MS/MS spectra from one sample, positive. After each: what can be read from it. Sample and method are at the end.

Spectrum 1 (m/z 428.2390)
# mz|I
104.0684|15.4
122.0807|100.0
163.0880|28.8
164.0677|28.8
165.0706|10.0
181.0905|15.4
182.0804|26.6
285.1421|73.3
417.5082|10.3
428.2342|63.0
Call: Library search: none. Formula: undetermined. By mass alone: 122.0807 C4H12NO3+. RT 151 s.

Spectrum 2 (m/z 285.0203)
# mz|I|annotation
92.0485|9.0|C6H6N+ (C4H4ClN3O2S lost)
95.0324|3.8|
108.0432|16.9|
132.0120|3.4|
156.0110|100.0|C6H6NO2S+ (C4H4ClN3 lost)
157.0145|5.9|
158.0047|5.3|
285.0209|64.5|C10H10ClN4O2S+ (precursor)
Call: [M+H]+ of C10H9ClN4O2S, probably Sulfachloropyridazine, Nc1ccc(S(=O)(=O)Nc2ccc(Cl)nn2)cc1. Likely class: Benzene and substituted derivatives. RT 153 s.
Structure candidates for C10H9ClN4O2S [M+H]+, most likely first: Sulfachloropyridazine, Nc1ccc(S(=O)(=O)Nc2ccc(Cl)nn2)cc1 74%; Sulfaclozine, Nc1ccc(S(=O)(=O)Nc2cncc(Cl)n2)cc1 9%; not listed 17%

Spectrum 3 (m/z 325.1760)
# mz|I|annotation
83.0849|20.9|C6H11+
126.0909|100.0|C7H12NO+ (C9H13NO4 lost)
127.0958|20.0|
136.0747|22.3|C8H10NO+ (C8H15NO4 lost)
137.0591|4.8|C8H9O2+ (C8H16N2O3 lost)
165.0542|11.7|C9H9O3+ (C7H16N2O2 lost)
182.0779|18.7|
183.0455|4.1|
183.0645|14.5|C9H11O4+ (C7H14N2O lost)
200.0905|16.9|C9H14NO4+ (C7H11NO lost)
Call: Tentative composition C16H25N2O5+. RT 154 s.

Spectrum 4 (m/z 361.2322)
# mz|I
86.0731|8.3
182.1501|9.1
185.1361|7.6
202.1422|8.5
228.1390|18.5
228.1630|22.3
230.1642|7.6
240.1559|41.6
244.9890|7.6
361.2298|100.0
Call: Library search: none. Formula: undetermined. RT 155 s.

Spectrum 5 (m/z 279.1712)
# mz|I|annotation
86.0962|15.5|C5H12N+ (C10H11NO3 lost)
98.9797|21.2|
104.0695|16.7|C4H10NO2+ (C11H13NO lost)
120.0801|100.0|C8H10N+ (C7H13NO3 lost)
131.1197|11.0|
132.1051|9.0|
190.0018|9.4|
232.1951|10.6|
238.9662|17.6|
260.1242|10.2|
Call: C15H23N2O3+; most likely C15H22N2O3 as [M+H]+. No structure assigned. Likely class: Carboxylic acids and derivatives. RT 155 s.
Structure candidates for C15H22N2O3 [M+H]+, most likely first: H-Phe-Leu-OH, CC(C)CC(NC(=O)C(N)Cc1ccccc1)C(=O)O 8%; Phenylalanylisoleucine, CCC(C)C(NC(=O)C(N)Cc1ccccc1)C(=O)O 4%; not listed 88%

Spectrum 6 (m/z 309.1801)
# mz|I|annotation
126.0919|15.3|C7H12NO+ (C9H13NO3 lost)
133.0833|9.0|
138.0928|22.3|
166.0849|24.6|C9H12NO2+ (C7H13NO2 lost)
238.0897|9.8|
291.1691|100.0|C16H23N2O3+ (H2O lost)
292.1734|21.6|
305.1090|10.3|
307.1227|15.3|
309.1802|39.8|C16H25N2O4+ (precursor)
Call: C16H25N2O4+; most likely C16H24N2O4 as [M+H]+. No structure assigned. RT 159 s.

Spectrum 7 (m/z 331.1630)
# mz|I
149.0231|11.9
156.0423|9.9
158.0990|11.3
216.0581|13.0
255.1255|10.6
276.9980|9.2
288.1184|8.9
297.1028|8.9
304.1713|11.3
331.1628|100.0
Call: Tentative composition C16H24N2NaO4+. This ion alone may not settle the call. RT 161 s.

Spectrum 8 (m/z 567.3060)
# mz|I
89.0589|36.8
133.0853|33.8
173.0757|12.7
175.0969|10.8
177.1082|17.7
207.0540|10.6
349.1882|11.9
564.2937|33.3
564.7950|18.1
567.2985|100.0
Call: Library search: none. Formula: undetermined. By mass alone: 89.0589 C4H9O2+. RT 161 s.

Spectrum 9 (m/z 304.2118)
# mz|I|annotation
93.0692|1.8|C7H9+
104.0695|33.5|C4H10NO2+
105.0748|2.2|
165.1772|1.8|
180.1037|1.8|
183.1031|1.5|
200.1626|1.9|
278.7654|1.5|
286.1968|3.9|
304.2112|100.0|C15H30NO5+ (precursor)
Call: Tentative composition C15H30NO5+. RT 163 s.

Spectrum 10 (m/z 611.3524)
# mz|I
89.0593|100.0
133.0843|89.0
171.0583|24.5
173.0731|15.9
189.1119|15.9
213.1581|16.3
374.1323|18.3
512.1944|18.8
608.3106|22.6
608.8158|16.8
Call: Tentative composition C34H52NaO8+. This scan alone may not settle the call. RT 164 s.

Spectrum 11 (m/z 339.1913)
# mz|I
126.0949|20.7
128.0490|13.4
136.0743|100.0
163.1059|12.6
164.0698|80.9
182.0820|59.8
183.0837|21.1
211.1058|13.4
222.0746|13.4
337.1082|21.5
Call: Tentative composition C17H27N2O5+. RT 164 s.

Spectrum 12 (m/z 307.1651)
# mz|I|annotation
108.0335|9.6|
122.0614|18.9|
138.0923|10.1|
140.1120|11.5|
150.0542|20.2|C8H8NO2+ (C8H15NO2 lost)
164.0655|19.2|
272.1361|24.4|
289.1530|100.0|C16H21N2O3+ (H2O lost)
290.1516|21.3|
307.1671|50.8|C16H23N2O4+ (precursor)
Call: C16H23N2O4+; most likely C16H22N2O4 as [M+H]+. No structure assigned. RT 166 s.

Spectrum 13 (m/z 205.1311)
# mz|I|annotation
75.9403|2.7|
127.0934|2.9|
144.0789|2.7|C8H11NNa+ (C2H7NO lost)
145.1026|2.7|
177.0894|3.1|
178.1191|28.7|C9H17NNaO+ (HCN lost)
179.1188|5.7|
196.1292|9.8|
197.1386|3.4|
205.1316|100.0|C10H18N2NaO+ (precursor)
Call: Tentative composition C10H18N2NaO+. RT 168 s.

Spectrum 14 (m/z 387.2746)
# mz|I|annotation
111.0134|11.8|
120.0819|18.0|
173.1139|11.8|
178.0832|10.8|C8H13NNaO2+
178.1186|13.1|
184.1026|9.5|
205.1301|100.0|C10H18N2NaO+ (C10H18N2O lost)
313.1980|10.5|C16H26N4NaO+ (C4H10O lost)
344.1420|10.8|
385.1700|14.1|
Call: Tentative composition C20H36N4NaO2+. This scan alone may not settle the call. RT 169 s.

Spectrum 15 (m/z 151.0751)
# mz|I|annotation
84.0854|4.3|
85.0295|5.4|
91.0540|13.6|C7H7+ (C2H4O2 lost)
105.0704|14.9|C8H9+ (CH2O2 lost)
107.0849|100.0|C8H11+ (CO2 lost)
108.0897|6.2|
109.0679|3.0|
134.0807|3.3|
137.0278|3.3|
151.0752|58.0|C9H11O2+ (precursor)
Call: C9H11O2+; most likely C9H10O2 as [M+H]+. No structure assigned. This scan alone may not settle the call. RT 185 s.
Structure candidates for C9H10O2 [M+H]+, most likely first: 3,4-Dimethylbenzoic acid, Cc1ccc(C(=O)O)cc1C 9%; 3,5-dimethylbenzoic acid, Cc1cc(C)cc(C(=O)O)c1 5%; not listed 86%

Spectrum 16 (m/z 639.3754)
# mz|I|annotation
209.1052|21.5|C11H15NO3+•
211.1239|26.8|C14H15N2+
235.1238|23.4|C16H15N2+
285.1602|33.5|C17H21N2O2+
343.1663|25.8|C19H23N2O4+
344.1689|80.4|C16H26NO7+
468.2532|100.0|C28H36O6+•
469.2552|36.8|
593.3433|71.8|C34H47N3O6+•
594.3339|28.7|
Call: C35H51N4O7+; most likely C35H50N4O7 as [M+H]+. No structure assigned. Likely class: Tetrapyrroles and derivatives. This scan alone may not settle the call. RT 191 s.

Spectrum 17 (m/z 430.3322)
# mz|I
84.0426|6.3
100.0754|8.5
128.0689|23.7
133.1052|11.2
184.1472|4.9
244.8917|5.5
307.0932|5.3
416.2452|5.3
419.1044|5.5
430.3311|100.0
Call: Tentative composition C27H44NO3+. RT 192 s.

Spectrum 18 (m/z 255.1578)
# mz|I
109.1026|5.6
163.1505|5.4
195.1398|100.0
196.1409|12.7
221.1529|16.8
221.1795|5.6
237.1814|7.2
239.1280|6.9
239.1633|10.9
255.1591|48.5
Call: Tentative composition C14H23O4+. This scan alone may not settle the call. RT 205 s.

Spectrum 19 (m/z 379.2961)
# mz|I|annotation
151.0741|4.7|C9H11O2+
161.0962|9.1|C11H13O+
273.1826|12.4|
281.1624|4.6|
290.2109|9.6|C18H28NO2+ (C4H11NO lost)
299.2060|5.4|
344.2592|11.4|C22H34NO2+ (H2O + NH3 lost)
361.2824|100.0|C22H37N2O2+ (H2O lost)
362.2896|27.3|
379.2964|51.7|C22H39N2O3+ (precursor)
Call: Tentative composition C22H39N2O3+. RT 214 s.

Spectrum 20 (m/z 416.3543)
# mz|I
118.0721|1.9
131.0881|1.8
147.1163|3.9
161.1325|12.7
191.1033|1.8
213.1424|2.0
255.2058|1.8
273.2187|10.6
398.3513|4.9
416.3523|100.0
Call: Composition C27H46NO2+; not identified further. RT 221 s.

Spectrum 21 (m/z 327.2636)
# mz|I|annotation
98.9847|3.0|
102.0557|2.4|C4H8NO2+
169.0871|2.3|
176.9898|2.8|
198.2217|5.0|C13H28N+ (C5H7NO3 lost)
212.2370|5.1|C14H30N+ (C4H5NO3 lost)
213.2379|3.5|
299.2710|39.3|C17H35N2O2+ (CO lost)
300.2679|8.8|
327.2636|100.0|C18H35N2O3+ (precursor)
Call: Tentative composition C18H35N2O3+. RT 225 s.

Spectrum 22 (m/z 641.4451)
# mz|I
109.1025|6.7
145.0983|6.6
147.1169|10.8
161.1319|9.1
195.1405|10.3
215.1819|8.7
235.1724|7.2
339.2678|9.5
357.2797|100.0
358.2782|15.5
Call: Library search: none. Formula: undetermined. By mass alone: 161.1319 C12H17+, 147.1169 C11H15+. RT 227 s.

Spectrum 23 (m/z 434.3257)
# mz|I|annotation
81.0703|16.8|C6H9+
107.0846|9.9|C8H11+
125.1094|8.1|
133.0655|7.8|C9H9O+
141.0936|7.8|
147.1136|10.5|
201.1652|20.7|
243.1654|11.4|
253.2258|11.1|
357.2766|100.0|C24H37O2+ (C2H7NO2 lost)
Call: C26H44NO4+; most likely C26H40O4 as [M+NH4]+. No structure assigned. RT 228 s.
Structure candidates for C26H40O4 [M+NH4]+, most likely first: CC(=O)OC1CCC2(C)C(=CCC3C2CCC2(C)C(C(C)CCC(=O)O)CCC32)C1 22%; CC(=O)OC1CCC2(C)C3=CCC4(C)C(C(C)CCC(=O)O)CCC4C3CCC2C1 11%; CCC1C(=O)C2C3CCC(C(C)COC(C)=O)C3(C)CCC2C2(C)CCC(=O)CC12 10%; not listed 57%

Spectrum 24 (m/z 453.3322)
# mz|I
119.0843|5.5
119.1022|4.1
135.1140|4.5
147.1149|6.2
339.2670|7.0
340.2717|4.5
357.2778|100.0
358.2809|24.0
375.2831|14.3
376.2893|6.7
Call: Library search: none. Ranked ion formulas (unconfirmed): C25H45N2O5+ (58% of fragment height). Losses from the precursor: C6H6 to 375.2831. RT 231 s.

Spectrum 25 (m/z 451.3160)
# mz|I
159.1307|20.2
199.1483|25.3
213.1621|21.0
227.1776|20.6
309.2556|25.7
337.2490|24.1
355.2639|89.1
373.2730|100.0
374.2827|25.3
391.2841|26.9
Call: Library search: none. Ranked ion formulas (unconfirmed): C25H43N2O5+ (67% of fragment height). RT 234 s.

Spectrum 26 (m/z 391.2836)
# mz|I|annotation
213.1646|6.7|C16H21+ (C8H18O4 lost)
259.1690|10.6|C17H23O2+ (C7H16O2 lost)
309.2597|44.5|
310.2636|18.7|
337.2507|17.1|C24H33O+ (3 H2O lost)
355.2630|100.0|C24H35O2+ (2 H2O lost)
356.2658|22.7|
373.2719|52.4|C24H37O3+ (H2O lost)
374.2807|13.3|C24H38O3+•
391.2819|8.4|C24H39O4+ (precursor)
Call: Likely 12-Ketolithocholic acid, CC(CCC(=O)O)C1CCC2C3CCC4CC(O)CCC4(C)C3CC(=O)C12C or a close isomer (C24H38O4, [M+H]+). Likely class: Steroids and steroid derivatives. RT 234 s.
Structure candidates for C24H38O4 [M+H]+, most likely first: 12-Ketolithocholic acid, CC(CCC(=O)O)C1CCC2C3CCC4CC(O)CCC4(C)C3CC(=O)C12C 29%; CC(CCC(=O)O)C1CCC2C3CCC4CCCCC4(C)C3C(=O)C(O)C12C 7%; 3beta-Hydroxy-11-oxo-5beta-cholan-24-oic Acid, CC(CCC(=O)O)C1CCC2C3CCC4CC(O)CCC4(C)C3C(=O)CC12C 4%; 3a,7k-chenodeoxy-cholic-acid, CC(CCC(=O)O)C1CCC2C3C(=O)CC4CC(O)CCC4(C)C3CCC12C 4%; 7beta-Hydroxy-12-oxo-5beta-cholan-24-oic Acid, CC(CCC(=O)O)C1CCC2C3C(O)CC4CCCCC4(C)C3CC(=O)C12C 4%; not listed 52%

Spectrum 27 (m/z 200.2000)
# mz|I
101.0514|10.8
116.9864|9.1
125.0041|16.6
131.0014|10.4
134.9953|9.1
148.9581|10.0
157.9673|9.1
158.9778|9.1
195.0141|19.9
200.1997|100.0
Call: Tentative composition C12H26NO+. This scan alone may not settle the call. RT 267 s.

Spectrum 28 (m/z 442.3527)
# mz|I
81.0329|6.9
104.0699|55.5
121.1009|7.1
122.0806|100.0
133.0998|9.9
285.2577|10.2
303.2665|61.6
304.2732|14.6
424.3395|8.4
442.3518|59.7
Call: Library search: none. Formula: undetermined. By mass alone: 122.0806 C4H12NO3+, 121.1009 C9H13+, 104.0699 C4H10NO2+. RT 272 s.

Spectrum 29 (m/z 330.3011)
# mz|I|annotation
86.0584|3.2|
104.0459|3.2|
104.0712|72.6|C4H10NO2+
105.0782|4.2|
124.9929|3.7|
193.1253|3.2|
215.9908|3.1|
218.9952|4.7|
278.1823|3.8|
330.2998|100.0|C19H40NO3+ (precursor)
Call: Tentative composition C19H40NO3+. RT 272 s.

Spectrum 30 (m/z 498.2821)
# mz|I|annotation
88.0402|18.9|C3H6NO2+
98.9838|7.1|H4O4P+
106.0486|5.4|
155.0106|10.4|C3H8O5P+
260.0534|9.3|
313.2730|100.0|C19H37O3+ (C3H8NO6P lost)
314.2724|9.1|
326.2680|15.2|C19H36NO3+ (C3H9O6P lost)
393.2412|22.8|C19H38O6P+ (C3H7NO3 lost)
394.2451|6.1|
Call: Probably LPS 16:0, C22H44NO9P, as [M+H]+. RT 276 s.

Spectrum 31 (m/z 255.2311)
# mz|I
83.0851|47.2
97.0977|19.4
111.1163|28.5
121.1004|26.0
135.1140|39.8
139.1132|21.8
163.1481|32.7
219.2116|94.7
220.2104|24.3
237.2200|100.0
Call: Composition C16H31O2+; not identified further. RT 279 s.

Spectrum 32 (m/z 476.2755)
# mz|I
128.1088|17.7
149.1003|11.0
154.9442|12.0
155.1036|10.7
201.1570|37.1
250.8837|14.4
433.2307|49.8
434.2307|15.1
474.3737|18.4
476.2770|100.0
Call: Tentatively the lipid LPE 16:0 (C21H44NO7P, [M+Na]+). RT 282 s.

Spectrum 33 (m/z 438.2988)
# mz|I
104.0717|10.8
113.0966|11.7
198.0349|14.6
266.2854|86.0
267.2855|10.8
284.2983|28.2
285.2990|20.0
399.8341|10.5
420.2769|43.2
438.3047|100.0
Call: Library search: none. Formula: undetermined. By mass alone: 113.0966 C7H13O+. RT 294 s.

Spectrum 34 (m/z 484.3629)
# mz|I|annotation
95.0853|1.7|C7H11+
104.0703|21.7|C4H10NO2+
122.0815|11.9|C4H12NO3+
123.0824|1.7|
303.2685|6.9|C21H35O+ (C6H15NO5 lost)
304.2639|1.3|C20H34NO+ (C7H16O5 lost)
321.2793|2.1|C21H37O2+ (C6H13NO4 lost)
466.3578|2.4|
467.3531|3.0|
484.3628|100.0|C27H50NO6+ (precursor)
Call: Tentative composition C27H50NO6+. RT 294 s.
